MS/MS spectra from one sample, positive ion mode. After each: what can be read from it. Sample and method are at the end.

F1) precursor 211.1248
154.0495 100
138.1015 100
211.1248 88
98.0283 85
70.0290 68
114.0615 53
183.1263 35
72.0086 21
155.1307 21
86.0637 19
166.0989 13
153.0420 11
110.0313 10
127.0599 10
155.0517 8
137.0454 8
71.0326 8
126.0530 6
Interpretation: No formula scored well. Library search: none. tR 4.5 min.

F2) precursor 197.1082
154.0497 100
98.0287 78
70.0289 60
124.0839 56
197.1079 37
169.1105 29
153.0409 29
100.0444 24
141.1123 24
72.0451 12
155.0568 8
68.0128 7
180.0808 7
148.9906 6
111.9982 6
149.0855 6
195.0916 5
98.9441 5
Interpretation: No formula scored well. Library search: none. tR 4.5 min.

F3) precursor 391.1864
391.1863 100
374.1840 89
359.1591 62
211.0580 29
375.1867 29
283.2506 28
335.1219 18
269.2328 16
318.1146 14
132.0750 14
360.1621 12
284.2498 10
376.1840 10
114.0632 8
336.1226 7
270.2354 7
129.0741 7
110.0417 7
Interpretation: Losses from the precursor: CH4O to 359.1591, C4H8 to 335.1219. No formula scored well. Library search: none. tR 4.5 min.

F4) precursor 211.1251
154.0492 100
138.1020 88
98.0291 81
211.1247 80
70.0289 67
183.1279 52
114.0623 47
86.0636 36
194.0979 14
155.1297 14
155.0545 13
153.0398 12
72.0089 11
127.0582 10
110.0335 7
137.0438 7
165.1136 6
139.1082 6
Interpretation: Losses from the precursor: NH3 to 194.0979. No formula scored well. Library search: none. tR 4.5 min.

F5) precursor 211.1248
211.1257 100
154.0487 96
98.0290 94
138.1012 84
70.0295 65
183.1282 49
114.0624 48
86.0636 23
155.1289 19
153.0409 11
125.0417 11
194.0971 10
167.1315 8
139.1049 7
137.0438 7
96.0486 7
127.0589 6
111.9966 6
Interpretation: Losses from the precursor: NH3 to 194.0971. No formula scored well. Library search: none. tR 4.5 min.

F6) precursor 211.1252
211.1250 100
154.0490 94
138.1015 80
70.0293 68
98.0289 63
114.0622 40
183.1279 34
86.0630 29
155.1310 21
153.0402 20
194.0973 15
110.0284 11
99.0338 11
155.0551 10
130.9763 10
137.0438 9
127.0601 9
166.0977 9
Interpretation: Losses from the precursor: NH3 to 194.0973. No formula scored well. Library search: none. tR 4.6 min.

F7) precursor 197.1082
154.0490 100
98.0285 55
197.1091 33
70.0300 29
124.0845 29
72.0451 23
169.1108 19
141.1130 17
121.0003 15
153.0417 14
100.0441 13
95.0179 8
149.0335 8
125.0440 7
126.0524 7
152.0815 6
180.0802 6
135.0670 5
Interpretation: No formula scored well. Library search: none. tR 4.6 min.

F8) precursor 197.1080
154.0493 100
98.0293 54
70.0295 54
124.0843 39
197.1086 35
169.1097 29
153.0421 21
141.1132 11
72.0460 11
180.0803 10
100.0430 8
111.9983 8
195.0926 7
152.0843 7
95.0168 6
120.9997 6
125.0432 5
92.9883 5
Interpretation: Losses from the precursor: NH3 to 180.0803. No formula scored well. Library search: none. tR 4.6 min.

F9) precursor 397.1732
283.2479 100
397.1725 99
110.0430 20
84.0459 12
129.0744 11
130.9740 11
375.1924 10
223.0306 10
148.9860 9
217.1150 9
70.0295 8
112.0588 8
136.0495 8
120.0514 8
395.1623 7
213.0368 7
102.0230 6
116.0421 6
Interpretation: Tentative composition C20H26N2NaO5+. This scan alone may not settle the call. tR 4.6 min.

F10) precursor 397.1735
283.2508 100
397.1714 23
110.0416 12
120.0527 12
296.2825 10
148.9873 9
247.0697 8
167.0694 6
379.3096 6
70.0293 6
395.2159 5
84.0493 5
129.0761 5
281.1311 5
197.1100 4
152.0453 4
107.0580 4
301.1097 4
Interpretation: Tentative composition C20H26N2NaO5+. This scan alone may not settle the call. Some main peaks are unassigned, so the spectrum may be mixed. tR 4.7 min.

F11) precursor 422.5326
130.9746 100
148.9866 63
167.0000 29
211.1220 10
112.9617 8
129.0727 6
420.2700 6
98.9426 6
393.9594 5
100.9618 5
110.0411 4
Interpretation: Reads as inorganic or metal-containing ion. tR 4.7 min.

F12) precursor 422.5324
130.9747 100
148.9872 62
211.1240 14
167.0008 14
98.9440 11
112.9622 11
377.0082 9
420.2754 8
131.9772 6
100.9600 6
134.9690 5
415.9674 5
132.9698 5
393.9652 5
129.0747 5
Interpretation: Reads as inorganic or metal-containing ion. tR 4.8 min.

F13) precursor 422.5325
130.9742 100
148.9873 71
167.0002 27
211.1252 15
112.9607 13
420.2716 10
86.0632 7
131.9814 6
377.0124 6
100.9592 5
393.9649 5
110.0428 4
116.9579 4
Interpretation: Reads as inorganic or metal-containing ion. tR 4.8 min.

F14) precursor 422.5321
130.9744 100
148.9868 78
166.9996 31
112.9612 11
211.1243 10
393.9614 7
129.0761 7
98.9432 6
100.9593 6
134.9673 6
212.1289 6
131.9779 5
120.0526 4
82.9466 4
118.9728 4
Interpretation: Reads as inorganic or metal-containing ion. tR 4.8 min.

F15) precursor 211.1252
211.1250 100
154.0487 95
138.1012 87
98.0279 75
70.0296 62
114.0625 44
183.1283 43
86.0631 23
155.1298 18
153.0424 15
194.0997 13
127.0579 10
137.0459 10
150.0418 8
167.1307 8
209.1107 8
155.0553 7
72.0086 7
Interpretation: No formula scored well. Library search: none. tR 5.1 min.

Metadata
Source given for the study: Skin microbe isolates
Acquired on: impact HD
Preparation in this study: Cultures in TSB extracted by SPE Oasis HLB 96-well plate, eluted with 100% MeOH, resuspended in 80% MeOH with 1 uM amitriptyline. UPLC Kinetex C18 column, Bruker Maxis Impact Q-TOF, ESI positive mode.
This injection: material: culture extract of skin isolate; extract: SPE HLB, 100% MeOH elution; medium: TSB; setting: human skin isolate
Project: Human Skin Microbiome Isolates
Repository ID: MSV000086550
